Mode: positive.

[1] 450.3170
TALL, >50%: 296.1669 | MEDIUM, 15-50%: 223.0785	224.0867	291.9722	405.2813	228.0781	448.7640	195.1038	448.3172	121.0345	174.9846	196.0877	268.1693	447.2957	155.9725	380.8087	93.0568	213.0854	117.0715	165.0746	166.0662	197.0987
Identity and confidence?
Ion formula C28H40N3O2+; adduct and structure open. A better scan would help confirm this. Much of the strong signal is not assigned to this ion. tR 252 s.

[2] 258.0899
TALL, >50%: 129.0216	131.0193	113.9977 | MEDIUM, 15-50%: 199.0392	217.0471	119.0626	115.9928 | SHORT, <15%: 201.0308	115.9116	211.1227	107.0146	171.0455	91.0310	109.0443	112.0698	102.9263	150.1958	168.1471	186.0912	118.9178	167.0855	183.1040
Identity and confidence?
Tentatively n,n-dimethylamiloride, CN(C)c1nc(N)c(C(=O)NC(=N)N)nc1Cl (C8H12ClN7O, [M+H]+). tR 189 s.
Ranked candidates for C8H12ClN7O [M+H]+: 56% n,n-dimethylamiloride, CN(C)c1nc(N)c(C(=O)NC(=N)N)nc1Cl | 44% something else
Peak assignments: m/z 129.0216 C5H6ClN2+ | m/z 199.0392 C7H8ClN4O+ loss of CH5N3

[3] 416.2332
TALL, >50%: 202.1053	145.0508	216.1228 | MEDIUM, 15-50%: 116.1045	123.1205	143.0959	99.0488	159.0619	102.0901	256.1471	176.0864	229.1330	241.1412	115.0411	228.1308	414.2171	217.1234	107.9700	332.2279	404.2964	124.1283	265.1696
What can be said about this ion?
Ion C20H34NO8+, likely [M+H]+ of C20H33NO8; structure open. A better scan would help confirm this. tR 189 s.
Ranked candidates for C20H33NO8 [M+H]+: 13% COC(=O)CCC(=O)OCCN1C(C)(C)CC(OC(=O)CCC(=O)O)CC1(C)C (in silico) | 87% something else
Peak assignments: m/z 102.0901 C5H12NO+ | m/z 145.0508 C6H9O4+ | m/z 202.1053 C9H16NO4+ | m/z 216.1228 C10H18NO4+ | m/z 241.1412 C13H21O4+

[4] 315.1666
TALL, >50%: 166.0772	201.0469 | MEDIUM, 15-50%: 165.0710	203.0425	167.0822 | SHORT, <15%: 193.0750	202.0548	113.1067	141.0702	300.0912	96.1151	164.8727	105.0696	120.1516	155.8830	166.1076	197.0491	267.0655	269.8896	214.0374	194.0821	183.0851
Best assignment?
Probably not a sample metabolite as such: calcium adduct ion, CaC18H27O2+. A better scan would help confirm this. tR 252 s.

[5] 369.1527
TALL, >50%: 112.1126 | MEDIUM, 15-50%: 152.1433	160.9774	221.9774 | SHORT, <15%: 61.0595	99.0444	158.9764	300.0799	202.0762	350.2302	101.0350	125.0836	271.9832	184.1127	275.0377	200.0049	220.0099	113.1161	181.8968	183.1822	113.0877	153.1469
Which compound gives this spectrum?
Tentatively CN(C(=O)Cc1ccc(Cl)c(Cl)c1)C1CCCCC1N1CCCC1 (C19H26Cl2N2O, [M+H]+). tR 242 s.
Ranked candidates for C19H26Cl2N2O [M+H]+: 56% CN(C(=O)Cc1ccc(Cl)c(Cl)c1)C1CCCCC1N1CCCC1 | 44% something else
Peak assignments: m/z 112.1126 C7H14N+ | m/z 152.1433 C10H18N+ | m/z 158.9764 C7H5Cl2+ | m/z 184.1127 C13H14N+

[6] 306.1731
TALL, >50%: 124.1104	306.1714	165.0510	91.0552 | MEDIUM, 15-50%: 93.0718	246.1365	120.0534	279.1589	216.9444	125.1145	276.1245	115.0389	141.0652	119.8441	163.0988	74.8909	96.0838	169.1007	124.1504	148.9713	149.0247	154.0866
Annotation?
Tentative composition C17H24NO4+. A better scan would help confirm this. Much of the strong signal is not assigned to this ion. tR 197 s.

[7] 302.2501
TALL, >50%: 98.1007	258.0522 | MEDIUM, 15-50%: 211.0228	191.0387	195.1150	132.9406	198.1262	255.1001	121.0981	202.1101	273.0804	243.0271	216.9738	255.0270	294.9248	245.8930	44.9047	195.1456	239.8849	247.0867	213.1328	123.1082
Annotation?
Tentative composition C20H32NO+. Much of the strong signal is not assigned to this ion. tR 238 s.

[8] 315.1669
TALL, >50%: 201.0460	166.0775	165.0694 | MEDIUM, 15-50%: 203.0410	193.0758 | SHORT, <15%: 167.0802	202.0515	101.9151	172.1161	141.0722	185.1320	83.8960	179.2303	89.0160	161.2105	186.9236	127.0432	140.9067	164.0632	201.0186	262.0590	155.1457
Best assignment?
Probably not a sample metabolite as such: calcium adduct ion, CaC18H27O2+. A better scan would help confirm this. tR 250 s.

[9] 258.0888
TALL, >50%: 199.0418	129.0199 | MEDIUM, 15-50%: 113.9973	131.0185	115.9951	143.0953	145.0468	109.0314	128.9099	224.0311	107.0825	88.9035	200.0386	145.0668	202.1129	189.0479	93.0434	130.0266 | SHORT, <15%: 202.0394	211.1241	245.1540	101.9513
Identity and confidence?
Tentative composition C8H13ClN7O+. Much of the strong signal is not assigned to this ion. tR 171 s.

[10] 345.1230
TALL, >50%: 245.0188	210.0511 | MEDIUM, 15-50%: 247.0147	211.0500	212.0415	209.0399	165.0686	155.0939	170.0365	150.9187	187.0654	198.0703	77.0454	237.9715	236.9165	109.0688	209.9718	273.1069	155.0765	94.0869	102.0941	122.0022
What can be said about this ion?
Ion formula C19H22ClN2S+; adduct and structure open. A better scan would help confirm this. Much of the strong signal is not assigned to this ion. tR 264 s.

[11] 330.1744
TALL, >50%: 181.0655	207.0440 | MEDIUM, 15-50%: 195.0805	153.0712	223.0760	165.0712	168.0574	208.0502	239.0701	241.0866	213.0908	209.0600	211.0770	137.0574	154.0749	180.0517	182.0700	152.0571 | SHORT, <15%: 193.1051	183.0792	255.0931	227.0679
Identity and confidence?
Tentatively Sinomenine, COC1=CC2C3Cc4ccc(OC)c(O)c4C2(CCN3C)CC1=O (C19H23NO4, [M+H]+). tR 170 s.
Ranked candidates for C19H23NO4 [M+H]+: 56% Sinomenine, COC1=CC2C3Cc4ccc(OC)c(O)c4C2(CCN3C)CC1=O | 8% Salutaridinol, COC1=CC23CCN(C)C(Cc4ccc(OC)c(O)c42)C3=CC1O | 5% Isosinomenine, COC1=CC23CCN(C)C(Cc4ccc(OC)c(O)c42)C3CC1=O | 31% something else
Peak assignments: m/z 137.0574 C8H9O2+ | m/z 153.0712 C12H9+ | m/z 165.0712 C13H9+ | m/z 181.0655 C13H9O+ | m/z 183.0792 C13H11O+ | m/z 195.0805 C14H11O+ | m/z 211.0770 C14H11O2+ | m/z 213.0908 C14H13O2+ | m/z 227.0679 C14H11O3+ | m/z 241.0866 C15H13O3+ loss of C4H11NO

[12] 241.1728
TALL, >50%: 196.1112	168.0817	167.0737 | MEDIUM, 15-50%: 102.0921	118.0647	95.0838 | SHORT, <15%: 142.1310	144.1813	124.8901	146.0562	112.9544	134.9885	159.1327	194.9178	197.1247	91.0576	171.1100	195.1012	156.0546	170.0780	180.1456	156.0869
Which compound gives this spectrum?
Likely pheniramine, CN(C)CCC(c1ccccc1)c1ccccn1 (C16H20N2, [M+H]+). tR 169 s.
Ranked candidates for C16H20N2 [M+H]+: 79% pheniramine, CN(C)CCC(c1ccccc1)c1ccccn1 | 21% something else
Peak assignments: m/z 95.0838 C7H11+ | m/z 118.0647 C8H8N+ | m/z 168.0817 C12H10N+ loss of C4H11N | m/z 196.1112 C14H14N+ loss of C2H7N

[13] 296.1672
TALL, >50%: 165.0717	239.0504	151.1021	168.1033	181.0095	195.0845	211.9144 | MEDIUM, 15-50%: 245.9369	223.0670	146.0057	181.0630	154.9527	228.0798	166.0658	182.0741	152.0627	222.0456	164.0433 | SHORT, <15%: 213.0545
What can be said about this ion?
Ion formula C19H22NO2+; adduct and structure open. Possibly formed in the source. Much of the strong signal is not assigned to this ion. tR 255 s.

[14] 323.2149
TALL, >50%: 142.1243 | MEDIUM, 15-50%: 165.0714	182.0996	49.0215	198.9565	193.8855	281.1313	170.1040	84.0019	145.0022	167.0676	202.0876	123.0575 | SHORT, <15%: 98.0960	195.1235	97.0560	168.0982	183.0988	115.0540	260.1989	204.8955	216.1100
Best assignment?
Tentative composition C21H27N2O+. Much of the strong signal is not assigned to this ion. tR 231 s.

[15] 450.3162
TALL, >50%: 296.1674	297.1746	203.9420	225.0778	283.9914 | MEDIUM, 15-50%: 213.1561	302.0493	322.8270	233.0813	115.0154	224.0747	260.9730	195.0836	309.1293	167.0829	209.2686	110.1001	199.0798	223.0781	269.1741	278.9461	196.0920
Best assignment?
Tentative composition C28H40N3O2+. A better scan would help confirm this. Much of the strong signal is not assigned to this ion. tR 236 s.

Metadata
Mass spectrometer: maXis
Run type: standard
Dose: 10 µM
Extract: methanol
Title: NIH Pharmacologically Active Library
Repository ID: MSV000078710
